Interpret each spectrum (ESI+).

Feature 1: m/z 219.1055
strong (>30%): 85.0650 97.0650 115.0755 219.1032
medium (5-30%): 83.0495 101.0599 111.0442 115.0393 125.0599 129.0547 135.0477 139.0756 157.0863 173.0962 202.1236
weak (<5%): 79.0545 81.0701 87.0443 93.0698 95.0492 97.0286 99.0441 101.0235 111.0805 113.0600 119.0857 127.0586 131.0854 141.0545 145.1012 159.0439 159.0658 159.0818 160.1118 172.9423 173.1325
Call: Tentative formulas, best first: C10H19O3S+ 0.78. Assuming C10H19O3S+: main product ions: 157.0863 C8H13O3+, 139.0756 C8H11O2+, 135.0477 C5H11O2S+, 129.0547 C6H9O3+, 127.0586 C7H11S+, 125.0599 C7H9O2+, 115.0755 C6H11O2+, 115.0393 C5H7O3+, 111.0805 C7H11O+, 111.0442 C6H7O2+, 101.0599 C5H9O2+, 99.0441 C5H7O2+, 97.0650 C6H9O+, 97.0286 C5H5O2+, 95.0492 C6H7O+, 87.0443 C4H7O2+, 85.0650 C5H9O+, 83.0495 C5H7O+, 81.0701 C6H9+. Retention 1.3 min.

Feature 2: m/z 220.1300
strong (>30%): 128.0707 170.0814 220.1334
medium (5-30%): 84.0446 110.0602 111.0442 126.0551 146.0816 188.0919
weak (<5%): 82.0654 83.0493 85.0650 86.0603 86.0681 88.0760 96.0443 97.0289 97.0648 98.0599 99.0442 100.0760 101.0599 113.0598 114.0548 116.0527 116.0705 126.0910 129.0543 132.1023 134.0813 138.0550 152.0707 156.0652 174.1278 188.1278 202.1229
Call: Tentative formulas, best first: C8H18N3O4+ 0.64. If right, neutral C8H17N3O4, [M+H]+. Assuming C8H18N3O4+: fragments: 156.0652 C7H10NO3+, 146.0816 C6H12NO3+, 138.0550 C7H8NO2+, 132.1023 C6H14NO2+, 128.0707 C6H10NO2+, 126.0551 C6H8NO2+, 116.0705 C5H10NO2+, 114.0548 C5H8NO2+, 111.0442 C6H7O2+, 110.0602 C6H8NO+, 100.0760 C5H10NO+, 99.0442 C5H7O2+, 98.0599 C5H8NO+, 97.0289 C5H5O2+, 96.0443 C5H6NO+, 88.0760 C4H10NO+, 86.0603 C4H8NO+, 85.0650 C5H9O+, 84.0446 C4H6NO+, 83.0493 C5H7O+, 82.0654 C5H8N+. Retention 1.3 min.

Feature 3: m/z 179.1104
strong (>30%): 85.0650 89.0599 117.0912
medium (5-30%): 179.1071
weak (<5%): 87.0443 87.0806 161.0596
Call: Tentative formulas, best first: C8H19O2S+ 0.86. If right, neutral C8H18O2S, [M+H]+. Assuming C8H19O2S+: main product ions: 117.0912 C6H13O2+, 85.0650 C5H9O+. Retention 1.0 min.

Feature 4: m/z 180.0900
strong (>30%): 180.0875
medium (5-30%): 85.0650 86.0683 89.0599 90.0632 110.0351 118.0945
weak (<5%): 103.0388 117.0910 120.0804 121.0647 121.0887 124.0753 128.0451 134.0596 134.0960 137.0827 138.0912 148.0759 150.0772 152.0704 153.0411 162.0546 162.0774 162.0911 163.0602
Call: By mass alone: 152.0704 C8H10NO2+, 137.0827 C6H9N4+, 121.0647 C8H9O+, 117.0910 C6H13O2+, 110.0351 C4H4N3O+, 85.0650 C5H9O+. Retention 1.0 min.

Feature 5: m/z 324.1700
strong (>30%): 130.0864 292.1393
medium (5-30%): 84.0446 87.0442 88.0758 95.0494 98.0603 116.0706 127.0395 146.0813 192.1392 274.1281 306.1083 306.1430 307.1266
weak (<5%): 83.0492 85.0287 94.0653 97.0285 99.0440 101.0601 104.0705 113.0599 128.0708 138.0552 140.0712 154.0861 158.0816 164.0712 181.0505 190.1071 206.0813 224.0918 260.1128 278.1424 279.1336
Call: By mass alone: 146.0813 C6H12NO3+, 130.0864 C6H12NO2+, 116.0706 C5H10NO2+, 98.0603 C5H8NO+, 95.0494 C6H7O+, 88.0758 C4H10NO+, 87.0442 C4H7O2+, 84.0446 C4H6NO+. Retention 1.2 min.

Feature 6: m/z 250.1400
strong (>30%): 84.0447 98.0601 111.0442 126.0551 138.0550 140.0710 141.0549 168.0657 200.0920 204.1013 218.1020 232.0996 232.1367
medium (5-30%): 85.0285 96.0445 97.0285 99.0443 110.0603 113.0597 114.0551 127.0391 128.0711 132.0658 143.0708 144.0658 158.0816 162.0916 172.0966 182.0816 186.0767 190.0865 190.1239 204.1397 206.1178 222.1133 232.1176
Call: By mass alone: 172.0966 C8H14NO3+, 158.0816 C7H12NO3+, 144.0658 C6H10NO3+, 143.0708 C7H11O3+, 141.0549 C7H9O3+, 140.0710 C7H10NO2+, 132.0658 C5H10NO3+, 128.0711 C6H10NO2+, 127.0391 C6H7O3+, 126.0551 C6H8NO2+, 114.0551 C5H8NO2+, 113.0597 C6H9O2+, 111.0442 C6H7O2+, 110.0603 C6H8NO+, 99.0443 C5H7O2+, 98.0601 C5H8NO+, 97.0285 C5H5O2+, 96.0445 C5H6NO+, 85.0285 C4H5O2+, 84.0447 C4H6NO+. Retention 1.2 min.

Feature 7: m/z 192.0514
strong (>30%): 119.9938 [C3H6NS2+ (loss of C4H8O)] 192.0513 [precursor]
medium (5-30%): 88.0217 [C3H6NS+] 99.0442 119.0493
Call: Ion C7H14NOS2+, likely [M+H]+ of C7H13NOS2; structure open. This scan alone may not settle the call. Confidence 0.72. Retention 1.1 min.

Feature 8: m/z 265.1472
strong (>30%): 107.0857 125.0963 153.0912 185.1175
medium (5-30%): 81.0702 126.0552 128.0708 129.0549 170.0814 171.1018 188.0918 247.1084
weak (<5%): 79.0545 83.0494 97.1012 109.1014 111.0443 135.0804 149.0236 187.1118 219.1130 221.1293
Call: Tentative formulas, best first: C12H25O4S+ 0.89. If right, neutral C12H24O4S, [M+H]+. Assuming C12H25O4S+: assigned ions: 185.1175 C10H17O3+, 171.1018 C9H15O3+, 153.0912 C9H13O2+, 129.0549 C6H9O3+, 125.0963 C8H13O+, 107.0857 C8H11+, 83.0494 C5H7O+, 81.0702 C6H9+. Retention 1.3 min.

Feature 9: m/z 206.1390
strong (>30%): 99.0442 [C5H7O2+] 114.0552 118.0863 [C5H12NO2+ (loss of C4H8O2)] 156.0656 206.1386 [precursor]
medium (5-30%): 75.0444 [C3H7O2+] 83.0494 [C5H7O+] 84.0446 [C4H6NO+] 84.0524 84.0809 [C5H10N+] 86.0602 [C4H8NO+] 87.0441 [C4H7O2+] 88.0215 88.0759 [C4H10NO+] 97.0286 [C5H5O2+] 97.0650 [C6H9O+] 98.0602 [C5H8NO+] 111.0442 [C6H7O2+ (loss of C3H13NO2)] 112.0474 112.0757 [C6H10NO+ (loss of C3H10O3)] 113.0600 [C6H9O2+ (loss of C3H11NO2)] 115.0390 116.0426 116.0527 126.0551 [C6H8NO2+ (loss of C3H12O2)] 132.1022 [C6H14NO2+ (loss of C3H6O2)] 142.0865 [C7H12NO2+ (loss of C2H8O2)] 143.0704 [C7H11O3+ (loss of C2H9NO)] 144.0741 146.0603 147.0473 160.1116 174.0762 174.1127 [C8H16NO3+ (loss of CH4O)] 183.0069 188.1075
Call: The ion is C9H20NO4+. Confidence 0.94. Retention 1.0 min.

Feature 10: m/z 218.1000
strong (>30%): 84.0446 [C4H6NO+] 126.0551 [C6H8NO2+ (loss of C3H8O3)] 138.0552 [C7H8NO2+ (loss of C2H8O3)] 168.0658 [C8H10NO3+ (loss of CH6O2)]
medium (5-30%): 83.0494 [C5H7O+] 85.0285 [C4H5O2+] 88.0217 96.0446 [C5H6NO+] 97.0287 [C5H5O2+] 98.0601 [C5H8NO+] 99.0443 [C5H7O2+] 109.0285 [C6H5O2+] 110.0602 [C6H8NO+] 111.0442 [C6H7O2+] 113.0598 [C6H9O2+] 114.0551 [C5H8NO2+] 116.0707 [C5H10NO2+] 122.0603 [C7H8NO+ (loss of C2H8O4)] 127.0392 [C6H7O3+ (loss of C3H9NO2)] 128.0708 [C6H10NO2+ (loss of C3H6O3)] 140.0708 [C7H10NO2+ (loss of C2H6O3)] 141.0548 [C7H9O3+ (loss of C2H7NO2)] 144.0655 [C6H10NO3+ (loss of C3H6O2)] 150.0555 [C8H8NO2+ (loss of CH8O3)] 158.0812 [C7H12NO3+ (loss of C2H4O2)] 159.0660 [C7H11O4+ (loss of C2H5NO)] 172.1121 176.0918 [C7H14NO4+ (loss of C2H2O)] 182.0817 [C9H12NO3+ (loss of 2 H2O)] 183.1024 186.0761 [C8H12NO4+ (loss of CH4O)] 200.0916 [C9H14NO4+ (loss of H2O)] 200.1081
weak (<5%): 108.0449 144.1020 194.9433
Call: Ion C9H16NO5+, likely [M+H]+ of C9H15NO5; structure open. Confidence 0.77. Retention 1.2 min.

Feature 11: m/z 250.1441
strong (>30%): 250.1441 [precursor]
medium (5-30%): 111.0443 [C6H7O2+] 126.0551 [C6H8NO2+] 128.0705 [C6H10NO2+] 138.0549 [C7H8NO2+] 140.0708 [C7H10NO2+] 158.0814 [C7H12NO3+ (loss of C7H8)] 182.0814 [C9H12NO3+ (loss of C5H8)] 200.0918 218.1022
weak (<5%): 83.0492 [C5H7O+] 84.0444 [C4H6NO+] 85.0287 [C4H5O2+] 86.0602 [C4H8NO+] 97.0284 [C5H5O2+] 98.0601 [C5H8NO+] 109.0283 [C6H5O2+] 110.0603 [C6H8NO+] 112.0757 [C6H10NO+] 129.0545 [C6H9O3+] 132.0654 [C5H10NO3+] 141.0547 [C7H9O3+] 143.0700 [C7H11O3+] 144.0657 [C6H10NO3+] 146.0813 [C6H12NO3+] 150.0555 [C8H8NO2+] 161.0813 168.0657 [C8H10NO3+ (loss of C6H10)] 176.1064 [C11H14NO+ (loss of C3H6O2)] 186.0765 190.0863 [C11H12NO2+ (loss of C3H8O)] 204.1023 [C12H14NO2+ (loss of C2H6O)] 206.1178 [C12H16NO2+ (loss of C2H4O)] 232.0978 232.1170 232.1340 [C14H18NO2+ (loss of H2O)]
Call: The ion is C14H20NO3+. Confidence 1.00. Retention 1.1 min.

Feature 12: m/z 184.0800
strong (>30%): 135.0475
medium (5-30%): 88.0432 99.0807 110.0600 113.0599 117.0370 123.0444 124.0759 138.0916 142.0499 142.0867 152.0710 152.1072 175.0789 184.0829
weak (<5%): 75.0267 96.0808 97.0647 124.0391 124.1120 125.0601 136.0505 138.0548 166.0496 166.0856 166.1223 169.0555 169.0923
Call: Ion formula probably C8H11N2O3+. What was isolated is the M+1 isotope of that ion. Retention 1.1 min.

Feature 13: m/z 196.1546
strong (>30%): 87.0442 [C4H7O2+] 147.0654
medium (5-30%): 75.0444 [C3H7O2+] 85.0286 [C4H5O2+] 89.0596 [C4H9O2+] 97.0286 101.0599 [C5H9O2+ (loss of C3H13NO2)] 113.9636 115.0392 122.0599 129.0547 136.0756 150.0913 164.0704 173.0222 178.0852 178.1223
weak (<5%): 84.0807 90.0629 96.0446 99.0438 111.0443 125.9638 128.0704 136.0844 136.1116 137.0596 146.0600 149.9615 150.0548 150.1277 154.0863 154.1223 165.0661 168.1018 178.0495
Call: Ion C8H22NO4+, likely [M+NH4]+ of C8H18O4; structure open. Confidence 0.83. Retention 1.1 min.

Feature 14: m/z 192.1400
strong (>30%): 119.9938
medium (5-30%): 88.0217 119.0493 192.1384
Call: Ion formula probably C12H18NO+. Some main peaks are unassigned, so the spectrum may be mixed. Retention 1.1 min.

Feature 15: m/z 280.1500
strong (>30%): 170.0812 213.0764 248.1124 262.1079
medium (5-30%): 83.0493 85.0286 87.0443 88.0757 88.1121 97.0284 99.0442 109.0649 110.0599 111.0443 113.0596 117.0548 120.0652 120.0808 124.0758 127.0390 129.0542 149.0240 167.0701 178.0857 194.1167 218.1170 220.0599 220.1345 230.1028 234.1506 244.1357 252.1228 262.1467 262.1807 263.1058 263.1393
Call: By mass alone: 170.0812 C8H12NO3+, 127.0390 C6H7O3+, 124.0758 C7H10NO+, 120.0652 C4H10NO3+, 117.0548 C5H9O3+, 113.0596 C6H9O2+, 110.0599 C6H8NO+, 99.0442 C5H7O2+, 97.0284 C5H5O2+, 88.1121 C5H14N+, 88.0757 C4H10NO+, 87.0443 C4H7O2+, 85.0286 C4H5O2+, 83.0493 C5H7O+. Retention 1.2 min.

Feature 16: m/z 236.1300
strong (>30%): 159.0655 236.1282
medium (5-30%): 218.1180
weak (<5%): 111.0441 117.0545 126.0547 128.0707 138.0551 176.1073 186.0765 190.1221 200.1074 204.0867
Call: Ion formula probably C13H18NO3+. Retention 1.1 min.

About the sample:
Source given for the study: environmental samples
MS platform: Q Exactive
Study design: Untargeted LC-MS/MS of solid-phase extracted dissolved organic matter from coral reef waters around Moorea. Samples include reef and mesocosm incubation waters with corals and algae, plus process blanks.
Extract: solid-phase extraction (PPL)
Material: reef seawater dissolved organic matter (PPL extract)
Setting: coral reef, Moorea
Study: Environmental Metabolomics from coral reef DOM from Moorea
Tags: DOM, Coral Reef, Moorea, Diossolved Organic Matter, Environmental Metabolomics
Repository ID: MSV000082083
